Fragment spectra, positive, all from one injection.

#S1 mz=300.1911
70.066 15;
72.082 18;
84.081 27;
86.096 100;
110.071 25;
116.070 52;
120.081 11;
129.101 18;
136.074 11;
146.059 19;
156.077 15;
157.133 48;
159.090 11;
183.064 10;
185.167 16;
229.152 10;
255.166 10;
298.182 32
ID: Best ion formula, uncertain: C14H26N3O4+. Confidence 0.52. tR 216 s.
Possible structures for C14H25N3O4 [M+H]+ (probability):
Leu-Ala-Pro, CC(C)CC(N)C(=O)NC(C)C(=O)N1CCCC1C(=O)O, p=30%
Ala-Ile-Pro, CCC(C)C(NC(=O)C(C)N)C(=O)N1CCCC1C(=O)O, p=4%
Ile-Ala-Pro, CCC(C)C(N)C(=O)NC(C)C(=O)N1CCCC1C(=O)O, p=4%
Ala-Leu-Pro, CC(C)CC(NC(=O)C(C)N)C(=O)N1CCCC1C(=O)O, p=4%
none of these, p=58%
Assigned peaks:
70.066 C4H8N+
72.082 C4H10N+
84.081 C5H10N+
86.096 C5H12N+
110.071 C5H8N3+
116.070 C5H10NO2+
120.081 C8H10N+
129.101 C6H13N2O+
146.059 C9H8NO+
156.077 C6H10N3O2+
157.133 C8H17N2O+
183.064 C9H11O4+
229.152 C11H21N2O3+

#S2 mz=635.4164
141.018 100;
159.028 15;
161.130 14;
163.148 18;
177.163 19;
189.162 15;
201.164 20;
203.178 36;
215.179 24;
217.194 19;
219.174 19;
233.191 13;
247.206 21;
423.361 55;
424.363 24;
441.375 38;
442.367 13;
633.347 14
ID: C36H59O9+; most likely C36H58O9 as [M+H]+. No structure assigned. Confidence 0.85. tR 382 s.
Possible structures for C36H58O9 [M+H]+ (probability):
soyasapogenol B 3-O-beta-glucuronide, CC1(C)CC(O)C2(C)CCC3(C)C(=CCC4C5(C)CCC(OC6OC(C(=O)O)C(O)C(O)C6O)C(C)(CO)C5CCC43C)C2C1, p=17%
none of these, p=83%
Assigned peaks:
141.018 C6H5O4+
159.028 C6H7O5+
163.148 C12H19+
177.163 C13H21+
189.162 C14H21+
201.164 C15H21+
203.178 C15H23+
215.179 C16H23+
217.194 C16H25+
219.174 C15H23O+
247.206 C17H27O+
423.361 C30H47O+

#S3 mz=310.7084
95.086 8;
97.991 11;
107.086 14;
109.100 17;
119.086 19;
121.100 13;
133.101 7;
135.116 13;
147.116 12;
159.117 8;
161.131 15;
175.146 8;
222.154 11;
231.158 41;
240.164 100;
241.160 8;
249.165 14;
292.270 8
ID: By mass alone: 109.100 C8H13+, 107.086 C8H11+, 95.086 C7H11+. tR 468 s.

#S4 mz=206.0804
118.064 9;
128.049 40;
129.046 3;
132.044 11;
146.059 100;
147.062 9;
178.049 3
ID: Tentatively Methyl oxindole-3-acetate, COC(=O)CC1C(=O)Nc2ccccc21 (C11H11NO3, [M+H]+). Confidence 0.70. tR 266 s.
Possible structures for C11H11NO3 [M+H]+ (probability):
Methyl oxindole-3-acetate, COC(=O)CC1C(=O)Nc2ccccc21, p=70%
2-(4-oxo-2,3-dihydro-1H-quinolin-2-yl)acetic acid, O=C(O)CC1CC(=O)c2ccccc2N1, p=4%
none of these, p=26%
Assigned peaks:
118.064 C8H8N+
128.049 C9H6N+
132.044 C8H6NO+
146.059 C9H8NO+

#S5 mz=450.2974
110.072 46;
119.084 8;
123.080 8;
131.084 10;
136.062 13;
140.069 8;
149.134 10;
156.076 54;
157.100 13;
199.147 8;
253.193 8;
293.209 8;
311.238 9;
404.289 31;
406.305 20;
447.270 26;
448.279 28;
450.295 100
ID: Best ion formula, uncertain: C24H40N3O5+. This scan alone may not settle the call. Confidence 0.74. tR 298 s.
Assigned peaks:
119.084 C9H11+
123.080 C8H11O+
131.084 C10H11+
136.062 C7H8N2O+•
140.069 C7H10NO2+
156.076 C6H10N3O2+
157.100 C12H13+
199.147 C15H19+
253.193 C19H25+
293.209 C18H29O3+
404.289 C23H38N3O3+
406.305 C23H40N3O3+
450.295 C24H40N3O5+ (precursor)

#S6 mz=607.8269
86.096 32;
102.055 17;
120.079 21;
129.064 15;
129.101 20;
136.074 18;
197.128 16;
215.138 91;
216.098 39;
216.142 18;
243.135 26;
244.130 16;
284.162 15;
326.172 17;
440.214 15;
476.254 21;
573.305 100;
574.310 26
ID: By mass alone: 102.055 C4H8NO2+, 86.096 C5H12N+. tR 245 s.

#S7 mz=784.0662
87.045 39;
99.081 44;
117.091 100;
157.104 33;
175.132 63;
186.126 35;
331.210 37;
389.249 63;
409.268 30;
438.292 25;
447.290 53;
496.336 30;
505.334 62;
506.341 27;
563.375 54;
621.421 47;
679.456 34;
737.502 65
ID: By mass alone: 117.091 C6H13O2+, 99.081 C6H11O+. tR 604 s.

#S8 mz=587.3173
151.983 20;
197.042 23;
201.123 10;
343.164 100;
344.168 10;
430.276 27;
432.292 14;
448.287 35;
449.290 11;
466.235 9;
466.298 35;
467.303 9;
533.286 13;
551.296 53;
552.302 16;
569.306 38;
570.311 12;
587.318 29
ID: Losses from the precursor: H2O to 569.306, 2 H2O to 551.296, 3 H2O to 533.286. Tentative formulas, best first: C29H51N2O6S2+ (97% of fragment height). tR 295 s.

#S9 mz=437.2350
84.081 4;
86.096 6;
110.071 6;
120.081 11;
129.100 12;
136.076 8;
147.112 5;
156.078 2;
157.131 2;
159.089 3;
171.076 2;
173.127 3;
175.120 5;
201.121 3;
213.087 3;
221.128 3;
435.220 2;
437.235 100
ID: By mass alone: 120.081 C8H10N+, 86.096 C5H12N+, 84.081 C5H10N+. tR 235 s.

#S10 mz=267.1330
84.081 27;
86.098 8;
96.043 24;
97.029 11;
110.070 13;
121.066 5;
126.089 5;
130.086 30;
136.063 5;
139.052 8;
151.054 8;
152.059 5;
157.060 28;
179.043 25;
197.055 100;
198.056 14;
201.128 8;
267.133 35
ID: By mass alone: 84.081 C5H10N+. Tentative formulas, best first: C13H19N2O4+ (56% of fragment height). tR 44 s.

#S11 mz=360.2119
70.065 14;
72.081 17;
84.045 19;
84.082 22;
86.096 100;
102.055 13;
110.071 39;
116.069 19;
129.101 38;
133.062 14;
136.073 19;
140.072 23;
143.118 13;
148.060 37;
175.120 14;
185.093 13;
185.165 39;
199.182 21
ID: Best ion formula, uncertain: C16H30N3O6+. Confidence 0.52. tR 200 s.
Possible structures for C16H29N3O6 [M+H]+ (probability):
Ile-Val-Glu, CCC(C)C(N)C(=O)NC(C(=O)NC(CCC(=O)O)C(=O)O)C(C)C, p=15%
Leu-Val-Glu, CC(C)CC(N)C(=O)NC(C(=O)NC(CCC(=O)O)C(=O)O)C(C)C, p=8%
Leu-Glu-Val, CC(C)CC(N)C(=O)NC(CCC(=O)O)C(=O)NC(C(=O)O)C(C)C, p=7%
Ile-Glu-Val, CCC(C)C(N)C(=O)NC(CCC(=O)O)C(=O)NC(C(=O)O)C(C)C, p=5%
none of these, p=65%
Assigned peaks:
70.065 C4H8N+
72.081 C4H10N+
84.045 C4H6NO+
86.096 C5H12N+
102.055 C4H8NO2+
110.071 C5H8N3+
129.101 C6H13N2O+
143.118 C7H15N2O+
148.060 C5H10NO4+
185.093 C11H11N3+•
185.165 C10H21N2O+

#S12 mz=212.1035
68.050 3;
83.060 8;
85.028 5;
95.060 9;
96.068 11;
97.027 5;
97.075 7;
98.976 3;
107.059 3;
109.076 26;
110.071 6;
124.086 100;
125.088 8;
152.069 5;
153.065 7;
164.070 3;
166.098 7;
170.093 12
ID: Tentatively N-Acetyl-1-methyl-histidine, CC(=O)NC(Cc1cn(C)cn1)C(=O)O (C9H13N3O3, [M+H]+). Class: Carboxylic acids and derivatives. Confidence 0.50. tR 21 s.
Possible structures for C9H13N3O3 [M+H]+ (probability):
N-Acetyl-1-methyl-histidine, CC(=O)NC(Cc1cn(C)cn1)C(=O)O, p=50%
N-Acetyl-3-methylhistidine, CC(=O)NC(Cc1cncn1C)C(=O)O, p=5%
none of these, p=45%
Assigned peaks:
83.060 C4H7N2+
85.028 C4H5O2+
95.060 C5H7N2+
97.027 C5H5O2+
97.075 C5H9N2+
109.076 C6H9N2+
110.071 C5H8N3+
124.086 C6H10N3+
153.065 C7H9N2O2+
166.098 C8H12N3O+

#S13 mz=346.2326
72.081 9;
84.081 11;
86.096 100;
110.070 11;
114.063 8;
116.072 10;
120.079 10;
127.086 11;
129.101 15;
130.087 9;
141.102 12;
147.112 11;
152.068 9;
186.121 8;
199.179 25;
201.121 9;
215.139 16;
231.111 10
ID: Best ion formula, uncertain: C16H32N3O5+. This ion alone may not settle the call. Confidence 0.68. tR 219 s.
Assigned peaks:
72.081 C4H10N+
84.081 C5H10N+
86.096 C5H12N+
110.070 C5H8N3+
127.086 C6H11N2O+
129.101 C6H13N2O+
130.087 C6H12NO2+
141.102 C7H13N2O+
147.112 C6H15N2O2+
199.179 C11H23N2O+
201.121 C9H17N2O3+
215.139 C10H19N2O3+

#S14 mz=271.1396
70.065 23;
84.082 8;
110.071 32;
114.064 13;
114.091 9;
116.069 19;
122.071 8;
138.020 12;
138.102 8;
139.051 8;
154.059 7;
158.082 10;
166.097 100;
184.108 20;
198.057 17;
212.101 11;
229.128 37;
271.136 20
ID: C11H19N4O4+; most likely C11H18N4O4 as [M+H]+. No structure assigned. Confidence 0.88. tR 38 s.
Possible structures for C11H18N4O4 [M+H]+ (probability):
CC(=O)NC(CCCNc1nc(O)c(C)[nH]1)C(=O)O, p=50%
none of these, p=50%
Assigned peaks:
70.065 C4H8N+
110.071 C5H8N3+
114.091 C6H12NO+
116.069 C5H10NO2+
122.071 C6H8N3+
138.102 C7H12N3+
139.051 C6H7N2O2+
166.097 C8H12N3O+
184.108 C8H14N3O2+
212.101 C9H14N3O3+
229.128 C9H17N4O3+
271.136 C11H19N4O4+ (precursor)

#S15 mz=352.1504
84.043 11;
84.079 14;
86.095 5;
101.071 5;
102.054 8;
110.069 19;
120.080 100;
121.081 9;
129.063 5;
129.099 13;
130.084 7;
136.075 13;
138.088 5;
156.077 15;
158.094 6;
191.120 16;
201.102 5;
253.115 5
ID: Best ion formula, uncertain: C16H22N3O6+. The call may need more than this one scan. Confidence 0.65. tR 190 s.
Possible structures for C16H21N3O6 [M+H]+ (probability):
Phe-Glu-Gly, NC(Cc1ccccc1)C(=O)NC(CCC(=O)O)C(=O)NCC(=O)O, p=40%
none of these, p=60%
Assigned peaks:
84.043 C4H6NO+
84.079 C5H10N+
101.071 C4H9N2O+
102.054 C4H8NO2+
120.080 C8H10N+
136.075 C8H10NO+
156.077 C6H10N3O2+
201.102 C12H13N2O+

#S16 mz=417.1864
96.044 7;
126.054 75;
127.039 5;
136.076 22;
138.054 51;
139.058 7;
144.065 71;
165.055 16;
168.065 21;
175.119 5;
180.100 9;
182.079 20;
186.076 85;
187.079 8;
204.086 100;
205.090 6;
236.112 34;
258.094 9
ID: By mass alone: 144.065 C6H10NO3+, 136.076 C8H10NO+, 127.039 C6H7O3+. Tentative formulas, best first: C18H29N2O9+ (94% of fragment height). tR 33 s.

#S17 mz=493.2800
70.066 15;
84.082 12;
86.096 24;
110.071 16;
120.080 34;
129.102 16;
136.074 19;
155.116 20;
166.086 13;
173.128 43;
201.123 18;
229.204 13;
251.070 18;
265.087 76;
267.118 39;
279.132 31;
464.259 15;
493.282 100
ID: C28H37N4O4+; most likely C28H36N4O4 as [M+H]+. No structure assigned. This scan alone may not settle the call. Confidence 0.87. tR 239 s.
Possible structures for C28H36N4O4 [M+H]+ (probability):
O=C1C2c3cc(ccc3OC2c2ccc(O)cc2)C2CC(O)=NCCCN1CCCCNCCCN2, p=22%
O=C1CC2NCCCNCCCCN(CCCN1)C(=O)C=Cc1ccc(O)c(c1)Oc1ccc2cc1, p=12%
O=C1CC2NCCCNCCCCN(CCCN1)C(=O)C1c3c(cccc32)OC1c1ccc(O)cc1, p=12%
none of these, p=54%
Assigned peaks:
70.066 C4H8N+
84.082 C5H10N+
86.096 C5H12N+
110.071 C5H8N3+
120.080 C8H10N+
129.102 C6H13N2O+
136.074 C6H8N4+•
155.116 C8H15N2O+
166.086 C9H12NO2+
173.128 C8H17N2O2+
201.123 C9H17N2O3+
251.070 C16H11O3+
265.087 C20H11N+•
279.132 C14H19N2O4+
493.282 C28H37N4O4+ (precursor)

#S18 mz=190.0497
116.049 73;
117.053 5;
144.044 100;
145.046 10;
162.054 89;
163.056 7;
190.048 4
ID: [M+H]+ of C10H7NO3; a weak lead is Kynurenic acid, O=C(O)c1cc(=O)c2ccccc2[nH]1 or something close to it. Class: Quinolines and derivatives. Confidence 0.53. tR 261 s.
Possible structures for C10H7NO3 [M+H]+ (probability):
Kynurenic acid, O=C(O)c1cc(=O)c2ccccc2[nH]1, p=39%
8-hydroxy-2-quinolinecarboxylic acid, O=C(O)c1ccc2cccc(O)c2n1, p=5%
none of these, p=56%
Assigned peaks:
116.049 C8H6N+
144.044 C9H6NO+
162.054 C9H8NO2+
190.048 C10H8NO3+ (precursor)

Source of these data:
Species: Rattus norvegicus
MS platform: impact
Sample metadata: method: C18 reversed-phase UHPLC, positive mode, Bruker maXis Impact; material: cecal content
